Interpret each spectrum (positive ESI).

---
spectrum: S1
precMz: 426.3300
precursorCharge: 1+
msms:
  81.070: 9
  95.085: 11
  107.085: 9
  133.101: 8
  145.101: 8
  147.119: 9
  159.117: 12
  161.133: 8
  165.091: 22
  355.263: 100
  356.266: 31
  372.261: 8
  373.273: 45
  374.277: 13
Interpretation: Low-mass fragments fit 161.133 C12H17+, 159.117 C12H15+, 145.101 C11H13+, 133.101 C10H13+, 107.085 C8H11+, 95.085 C7H11+, 81.070 C6H9+. No formula scored well. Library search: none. Retention 227 s.

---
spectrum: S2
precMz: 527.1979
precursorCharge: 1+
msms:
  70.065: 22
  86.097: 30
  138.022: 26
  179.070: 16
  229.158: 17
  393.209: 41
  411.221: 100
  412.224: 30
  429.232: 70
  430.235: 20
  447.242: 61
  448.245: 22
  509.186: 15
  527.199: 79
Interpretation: Precursor loses H2O to 509.186, SO3 to 447.242. Low-mass fragments fit 86.097 C5H12N+, 70.065 C4H8N+. Ranked ion formulas (unconfirmed): C31H31N2O4S+ (score 0.17, explains 91%); C23H35N4O6S2+ (score 0.09, explains 100%). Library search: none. Retention 227 s.

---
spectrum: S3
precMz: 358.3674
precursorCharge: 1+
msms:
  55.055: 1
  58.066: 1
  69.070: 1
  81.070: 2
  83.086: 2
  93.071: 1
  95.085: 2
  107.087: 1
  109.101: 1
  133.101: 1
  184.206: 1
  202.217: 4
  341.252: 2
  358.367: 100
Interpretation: Ion formula probably C22H48NO2+. (p = 0.53). Retention 229 s.
Candidates for C22H48NO2 [M]+, with the chance of each: C[N+](C)(CCCCCCCCCCO)CCCCCCCCCCO (in silico): 0.13; not listed: 0.87
Fragment ions: 55.055 C4H7+; 58.066 C3H8N+; 69.070 C5H9+; 81.070 C6H9+; 83.086 C6H11+; 93.071 C7H9+; 95.085 C7H11+; 107.087 C8H11+; 109.101 C8H13+; 184.206 C12H26N+; 202.217 C12H28NO+; 358.367 C22H48NO2+ precursor

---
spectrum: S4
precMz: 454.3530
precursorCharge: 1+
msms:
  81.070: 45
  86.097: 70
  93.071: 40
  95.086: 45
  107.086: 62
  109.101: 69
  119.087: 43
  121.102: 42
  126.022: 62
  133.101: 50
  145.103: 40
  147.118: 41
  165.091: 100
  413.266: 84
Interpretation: Ion formula probably C26H48NO5+. (p = 0.54). Retention 230 s.
Fragment ions: 81.070 C6H9+; 93.071 C7H9+; 95.086 C7H11+; 107.086 C8H11+; 109.101 C8H13+; 121.102 C9H13+; 133.101 C10H13+; 165.091 C10H13O2+

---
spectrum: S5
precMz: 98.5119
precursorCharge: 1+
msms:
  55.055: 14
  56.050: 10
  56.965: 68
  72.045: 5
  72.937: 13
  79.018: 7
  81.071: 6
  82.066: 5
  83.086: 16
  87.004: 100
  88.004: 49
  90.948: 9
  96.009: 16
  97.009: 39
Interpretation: No formula scored well. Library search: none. Retention 232 s.

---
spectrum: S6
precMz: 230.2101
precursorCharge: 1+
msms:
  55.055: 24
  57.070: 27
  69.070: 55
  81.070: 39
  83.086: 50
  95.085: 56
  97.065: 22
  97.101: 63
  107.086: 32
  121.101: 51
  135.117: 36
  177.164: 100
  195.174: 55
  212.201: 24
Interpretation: Likely formula C13H27NO2 ([M+H]+, ion C13H28NO2+). (p = 0.81). Retention 233 s.
Candidates for C13H27NO2 [M+H]+, with the chance of each: NC(=O)CCCCCCCCCCCCO (in silico): 0.07; 13-amino-tridecanoic acid, NCCCCCCCCCCCCC(=O)O: 0.05; 12-aminotridecanoic acid, CC(N)CCCCCCCCCCC(=O)O: 0.05; not listed: 0.83
Fragment ions: 55.055 C4H7+; 57.070 C4H9+; 69.070 C5H9+; 81.070 C6H9+; 83.086 C6H11+; 95.085 C7H11+; 97.065 C6H9O+; 97.101 C7H13+; 107.086 C8H11+; 121.101 C9H13+; 135.117 C10H15+; 177.164 C13H21+; 195.174 C13H23O+; 212.201 C13H26NO+

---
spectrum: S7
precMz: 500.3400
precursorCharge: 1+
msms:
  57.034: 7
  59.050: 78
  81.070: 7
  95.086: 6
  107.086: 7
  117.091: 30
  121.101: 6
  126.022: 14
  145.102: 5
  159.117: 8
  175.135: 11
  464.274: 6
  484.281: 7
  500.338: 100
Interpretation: Ranked ion formulas (unconfirmed): C27H50NO5S+ (score 0.50, explains 88%). If C27H50NO5S+: assigned ions: 159.117 C12H15+, 145.102 C11H13+, 126.022 C2H8NO3S+, 121.101 C9H13+, 117.091 C6H13O2+, 107.086 C8H11+, 95.086 C7H11+, 81.070 C6H9+, 59.050 C3H7O+, 57.034 C3H5O+. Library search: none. Retention 235 s.

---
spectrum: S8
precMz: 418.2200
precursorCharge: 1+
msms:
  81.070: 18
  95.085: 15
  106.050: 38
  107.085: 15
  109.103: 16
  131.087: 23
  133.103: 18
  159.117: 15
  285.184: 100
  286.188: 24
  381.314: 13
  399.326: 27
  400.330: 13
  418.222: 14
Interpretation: Ion formula probably C23H32NO6+. (p = 0.80). Retention 236 s.
Fragment ions: 81.070 C6H9+; 95.085 C7H11+; 106.050 C3H8NO3+; 107.085 C8H11+; 159.117 C12H15+; 285.184 C19H25O2+; 418.222 C23H32NO6+ precursor

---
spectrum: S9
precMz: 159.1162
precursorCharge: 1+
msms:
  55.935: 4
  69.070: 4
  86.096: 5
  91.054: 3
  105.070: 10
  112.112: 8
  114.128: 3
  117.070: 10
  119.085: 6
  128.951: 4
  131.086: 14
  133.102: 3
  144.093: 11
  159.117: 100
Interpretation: Precursor loses C2H4 to 131.086, C3H6 to 117.070, C5H8 to 91.054. Low-mass fragments fit 133.102 C10H13+, 131.086 C10H11+, 119.085 C9H11+, 117.070 C9H9+, 105.070 C8H9+, 91.054 C7H7+, 69.070 C5H9+. No formula scored well. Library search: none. Retention 237 s.

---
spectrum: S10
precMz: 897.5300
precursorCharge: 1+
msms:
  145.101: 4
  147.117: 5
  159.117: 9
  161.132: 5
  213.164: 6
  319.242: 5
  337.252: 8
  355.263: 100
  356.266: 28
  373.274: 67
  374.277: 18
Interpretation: Low-mass fragments fit 159.117 C12H15+, 147.117 C11H15+. No formula scored well. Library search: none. Retention 241 s.

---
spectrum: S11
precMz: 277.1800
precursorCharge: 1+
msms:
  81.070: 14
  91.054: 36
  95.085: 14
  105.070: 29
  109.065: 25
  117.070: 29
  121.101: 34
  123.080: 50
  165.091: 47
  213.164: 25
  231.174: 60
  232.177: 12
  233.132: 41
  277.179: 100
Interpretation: Precursor loses CH2O2 to 231.174, CH2O2 + H2O to 213.164. Low-mass fragments fit 121.101 C9H13+, 117.070 C9H9+, 105.070 C8H9+, 95.085 C7H11+, 91.054 C7H7+, 81.070 C6H9+. No formula scored well. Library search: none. Retention 243 s.

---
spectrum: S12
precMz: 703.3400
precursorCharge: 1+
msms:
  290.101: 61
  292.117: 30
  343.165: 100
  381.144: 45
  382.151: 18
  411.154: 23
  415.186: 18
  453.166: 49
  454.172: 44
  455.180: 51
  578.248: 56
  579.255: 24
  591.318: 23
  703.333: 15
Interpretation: Likely formula C38H46N4O9 ([M+H]+, ion C38H47N4O9+). (p = 0.76). Retention 243 s.
Fragment ions: 290.101 C15H16NO5+; 292.117 C15H18NO5+; 343.165 C19H23N2O4+; 381.144 C21H21N2O5+; 382.151 C18H24NO8+; 415.186 C22H27N2O6+; 453.166 C24H25N2O7+; 578.248 C31H36N3O8+; 579.255 C33H39O9+; 591.318 C33H43N4O6+; 703.333 C38H47N4O9+ precursor

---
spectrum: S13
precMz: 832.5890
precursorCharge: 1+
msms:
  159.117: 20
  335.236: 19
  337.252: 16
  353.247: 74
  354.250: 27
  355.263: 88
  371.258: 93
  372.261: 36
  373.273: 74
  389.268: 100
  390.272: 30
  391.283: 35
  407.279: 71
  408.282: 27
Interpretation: Low-mass fragments fit 159.117 C12H15+. No formula scored well. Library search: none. Retention 246 s.

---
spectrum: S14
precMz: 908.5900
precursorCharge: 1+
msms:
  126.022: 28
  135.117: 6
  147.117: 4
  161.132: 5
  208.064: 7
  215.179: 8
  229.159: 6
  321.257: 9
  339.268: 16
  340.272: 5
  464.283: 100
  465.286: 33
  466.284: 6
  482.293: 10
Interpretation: Low-mass fragments fit 161.132 C12H17+, 135.117 C10H15+. No formula scored well. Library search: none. Retention 248 s.

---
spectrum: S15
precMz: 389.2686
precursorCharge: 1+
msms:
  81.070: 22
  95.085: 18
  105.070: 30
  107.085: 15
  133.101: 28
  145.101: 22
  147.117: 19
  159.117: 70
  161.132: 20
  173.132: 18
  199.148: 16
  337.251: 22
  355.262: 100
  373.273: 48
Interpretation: Composition C24H37O4+; not identified further. (p = 0.99). Retention 249 s.
Fragment ions: 81.070 C6H9+; 95.085 C7H11+; 105.070 C8H9+; 107.085 C8H11+; 133.101 C10H13+; 145.101 C11H13+; 147.117 C11H15+; 159.117 C12H15+; 161.132 C12H17+; 173.132 C13H17+; 199.148 C15H19+

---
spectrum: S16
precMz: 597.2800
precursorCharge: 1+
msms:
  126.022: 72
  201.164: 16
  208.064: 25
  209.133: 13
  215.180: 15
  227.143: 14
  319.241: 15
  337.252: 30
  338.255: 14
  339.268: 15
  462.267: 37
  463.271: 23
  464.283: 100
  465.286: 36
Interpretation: No formula scored well. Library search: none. Retention 251 s.

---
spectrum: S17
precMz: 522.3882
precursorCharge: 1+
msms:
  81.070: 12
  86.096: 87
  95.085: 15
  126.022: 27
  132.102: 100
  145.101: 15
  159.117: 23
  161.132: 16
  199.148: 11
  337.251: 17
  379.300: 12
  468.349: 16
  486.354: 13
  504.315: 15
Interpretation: Low-mass fragments fit 161.132 C12H17+, 159.117 C12H15+, 145.101 C11H13+, 95.085 C7H11+, 86.096 C5H12N+, 81.070 C6H9+. Ranked ion formulas (unconfirmed): C27H57NO6P+ (score 0.12, explains 83%). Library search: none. Retention 252 s.

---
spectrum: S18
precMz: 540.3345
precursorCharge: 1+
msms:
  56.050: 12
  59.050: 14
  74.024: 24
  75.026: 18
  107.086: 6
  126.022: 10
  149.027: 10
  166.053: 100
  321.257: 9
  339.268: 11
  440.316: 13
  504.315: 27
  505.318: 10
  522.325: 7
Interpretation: Ion formula probably C29H50NO6S+. (p = 0.54). Retention 254 s.
Fragment ions: 56.050 C3H6N+; 59.050 C3H7O+; 74.024 C2H4NO2+; 75.026 C3H7S+; 107.086 C8H11+; 126.022 C2H8NO3S+; 149.027 C5H9O3S+; 166.053 C5H12NO3S+; 339.268 C24H35O+; 440.316 C28H42NO3+; 504.315 C29H46NO4S+; 522.325 C29H48NO5S+

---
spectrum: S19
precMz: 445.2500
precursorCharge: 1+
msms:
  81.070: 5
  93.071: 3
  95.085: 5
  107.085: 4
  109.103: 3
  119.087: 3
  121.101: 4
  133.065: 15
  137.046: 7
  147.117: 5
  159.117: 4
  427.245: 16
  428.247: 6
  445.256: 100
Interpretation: Low-mass fragments fit 159.117 C12H15+, 147.117 C11H15+, 121.101 C9H13+, 107.085 C8H11+, 95.085 C7H11+, 93.071 C7H9+, 81.070 C6H9+. No formula scored well. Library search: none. Retention 257 s.

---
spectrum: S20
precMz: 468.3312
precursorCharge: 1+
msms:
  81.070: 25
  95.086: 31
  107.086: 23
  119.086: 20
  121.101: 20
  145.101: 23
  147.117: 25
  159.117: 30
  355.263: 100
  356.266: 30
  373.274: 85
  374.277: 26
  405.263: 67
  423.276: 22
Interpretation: Ion formula probably C26H46NO6+. (p = 0.59). Retention 258 s.
Fragment ions: 81.070 C6H9+; 95.086 C7H11+; 107.086 C8H11+; 119.086 C9H11+; 121.101 C9H13+; 145.101 C11H13+; 147.117 C11H15+; 159.117 C12H15+; 355.263 C24H35O2+; 373.274 C24H37O3+; 405.263 C24H37O5+; 423.276 C24H39O6+

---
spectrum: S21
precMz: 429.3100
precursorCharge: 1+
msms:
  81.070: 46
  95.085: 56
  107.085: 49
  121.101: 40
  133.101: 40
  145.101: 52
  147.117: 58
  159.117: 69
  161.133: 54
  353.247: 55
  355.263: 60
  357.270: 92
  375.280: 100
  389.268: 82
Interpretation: Ion formula probably C21H41N4O5+. This spectrum alone may not be enough to confirm it. (p = 0.54). Retention 258 s.
Fragment ions: 81.070 C6H9+; 95.085 C7H11+; 107.085 C8H11+; 121.101 C9H13+; 133.101 C10H13+; 145.101 C11H13+; 147.117 C11H15+; 159.117 C12H15+; 161.133 C12H17+

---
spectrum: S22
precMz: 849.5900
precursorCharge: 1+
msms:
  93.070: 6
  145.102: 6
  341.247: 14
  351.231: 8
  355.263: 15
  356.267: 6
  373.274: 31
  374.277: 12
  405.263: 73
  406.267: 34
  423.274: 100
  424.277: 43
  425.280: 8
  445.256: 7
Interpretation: Low-mass fragments fit 145.102 C11H13+, 93.070 C7H9+. No formula scored well. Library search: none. Retention 259 s.

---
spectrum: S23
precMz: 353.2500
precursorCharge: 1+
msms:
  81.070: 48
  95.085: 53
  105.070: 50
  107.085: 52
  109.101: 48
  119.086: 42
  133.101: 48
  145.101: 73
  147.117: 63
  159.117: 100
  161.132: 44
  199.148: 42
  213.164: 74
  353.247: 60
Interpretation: Ion formula probably C24H33O2+. This scan alone may not settle the call. (p = 0.83). Retention 260 s.
Fragment ions: 81.070 C6H9+; 95.085 C7H11+; 105.070 C8H9+; 107.085 C8H11+; 109.101 C8H13+; 119.086 C9H11+; 133.101 C10H13+; 145.101 C11H13+; 147.117 C11H15+; 159.117 C12H15+; 161.132 C12H17+; 199.148 C15H19+; 213.164 C16H21+; 353.247 C24H33O2+ precursor

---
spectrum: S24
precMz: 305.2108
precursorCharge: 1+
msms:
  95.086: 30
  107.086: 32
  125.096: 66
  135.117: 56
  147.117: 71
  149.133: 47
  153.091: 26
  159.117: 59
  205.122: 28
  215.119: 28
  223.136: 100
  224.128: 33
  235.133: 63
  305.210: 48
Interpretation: Composition C19H29O3+; not identified further. (p = 1.00). Retention 263 s.
Fragment ions: 95.086 C7H11+; 107.086 C8H11+; 125.096 C8H13O+; 135.117 C10H15+; 147.117 C11H15+; 149.133 C11H17+; 153.091 C9H13O2+; 159.117 C12H15+; 205.122 C13H17O2+; 235.133 C14H19O3+; 305.210 C19H29O3+ precursor

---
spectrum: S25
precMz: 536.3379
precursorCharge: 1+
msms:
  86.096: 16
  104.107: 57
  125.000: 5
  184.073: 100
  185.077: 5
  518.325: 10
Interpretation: Tentatively the lipid LPC 18:2;O (C26H50NO8P, [M+H]+). (p = 0.95). Retention 263 s.
Fragment ions: 86.096 C5H12N+; 104.107 C5H14NO+; 125.000 C2H6O4P+; 184.073 C5H15NO4P+; 518.325 C26H49NO7P+

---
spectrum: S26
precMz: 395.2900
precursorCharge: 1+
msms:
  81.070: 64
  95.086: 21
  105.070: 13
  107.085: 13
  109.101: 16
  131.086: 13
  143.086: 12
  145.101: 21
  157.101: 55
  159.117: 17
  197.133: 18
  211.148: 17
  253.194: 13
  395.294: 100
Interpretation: Ranked ion formulas (unconfirmed): C22H39N2O4+ (score 0.62, explains 100%). If right, neutral C22H38N2O4, [M+H]+. If C22H39N2O4+: peaks explained: 253.194 C19H25+, 211.148 C16H19+, 197.133 C15H17+, 159.117 C12H15+, 157.101 C12H13+, 145.101 C11H13+, 143.086 C11H11+, 131.086 C10H11+, 109.101 C8H13+, 107.085 C8H11+, 105.070 C8H9+, 95.086 C7H11+, 81.070 C6H9+. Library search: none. Retention 264 s.

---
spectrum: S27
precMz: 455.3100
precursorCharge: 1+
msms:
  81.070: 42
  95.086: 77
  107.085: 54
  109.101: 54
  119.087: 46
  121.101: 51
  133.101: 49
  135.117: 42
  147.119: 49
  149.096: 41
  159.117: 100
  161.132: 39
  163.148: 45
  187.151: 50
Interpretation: Low-mass fragments fit 163.148 C12H19+, 161.132 C12H17+, 159.117 C12H15+, 135.117 C10H15+, 133.101 C10H13+, 121.101 C9H13+, 109.101 C8H13+, 107.085 C8H11+, 95.086 C7H11+, 81.070 C6H9+. No formula scored well. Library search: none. Retention 265 s.

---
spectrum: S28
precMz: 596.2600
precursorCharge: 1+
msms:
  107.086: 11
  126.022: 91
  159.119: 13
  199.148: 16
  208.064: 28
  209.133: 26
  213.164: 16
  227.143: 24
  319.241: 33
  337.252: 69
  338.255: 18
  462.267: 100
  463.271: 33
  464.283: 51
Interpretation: Tentatively 3-Sulfocholyltaurine, CC(CCC(=O)NCCS(=O)(=O)O)C1CCC2C3C(O)CC4CC(OS(=O)(=O)O)CCC4(C)C3CC(O)C12C or a related isomer (C26H45NO10S2, [M+H]+). (p = 0.52). Retention 266 s.
Candidates for C26H45NO10S2 [M+H]+, with the chance of each: 3-Sulfocholyltaurine, CC(CCC(=O)NCCS(=O)(=O)O)C1CCC2C3C(O)CC4CC(OS(=O)(=O)O)CCC4(C)C3CC(O)C12C: 0.18; CC(CCC(=O)NCCS(=O)(=O)O)C1CCC2C3C(OS(=O)(=O)O)CC4CC(O)CCC4(C)C3CC(O)C12C: 0.09; CC(CCC(=O)NCCS(=O)(=O)O)C1CCC2C3C(OS(=O)(=O)O)C(O)C4CC(O)CCC4(C)C3CCC12C: 0.05; not listed: 0.68
Fragment ions: 107.086 C8H11+; 126.022 C2H8NO3S+; 159.119 C9H19S+; 199.148 C15H19+; 208.064 C7H14NO4S+; 209.133 C16H17+; 213.164 C16H21+; 227.143 C16H19O+; 319.241 C24H31+; 337.252 C24H33O+

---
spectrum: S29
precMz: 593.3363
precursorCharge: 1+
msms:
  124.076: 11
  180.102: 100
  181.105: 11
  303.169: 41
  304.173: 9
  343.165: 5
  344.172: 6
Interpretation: Tentatively Urobilinogen, CCC1=C(C)C(Cc2[nH]c(Cc3[nH]c(CC4NC(=O)C(C)=C4CC)c(C)c3CCC(=O)O)c(CCC(=O)O)c2C)NC1=O (C33H44N4O6, [M+H]+). (p = 0.65). Retention 267 s.
Candidates for C33H44N4O6 [M+H]+, with the chance of each: Urobilinogen, CCC1=C(C)C(Cc2[nH]c(Cc3[nH]c(CC4NC(=O)C(C)=C4CC)c(C)c3CCC(=O)O)c(CCC(=O)O)c2C)NC1=O: 0.65; CCC1=C(C)C(Cc2[nH]c(Cc3[nH]c(CC4NC(=O)C(CC)=C4C)c(C)c3CCC(=O)O)c(CCC(=O)O)c2C)NC1=O: 0.06; not listed: 0.29
Fragment ions: 124.076 C7H10NO+; 180.102 C10H14NO2+; 303.169 C17H23N2O3+; 343.165 C19H23N2O4+

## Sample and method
Species: Mus musculus
Mass spectrometer: Q Exactive
Preparation in this study: Fecal samples extracted and analysed by reversed-phase LC-MS/MS on a Q Exactive in positive mode; features detected and networked with GNPS, m/z 75-1000.
Study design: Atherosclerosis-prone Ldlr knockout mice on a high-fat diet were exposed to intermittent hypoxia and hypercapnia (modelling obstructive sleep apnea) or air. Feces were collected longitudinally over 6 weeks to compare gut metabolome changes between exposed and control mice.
Method: RPLC positive mode Q Exactive
Time: age 13 weeks
Genotype: Ldlr knockout
Medium: high-fat diet
Material: feces
Health: healthy
Treatment: air (control)
Data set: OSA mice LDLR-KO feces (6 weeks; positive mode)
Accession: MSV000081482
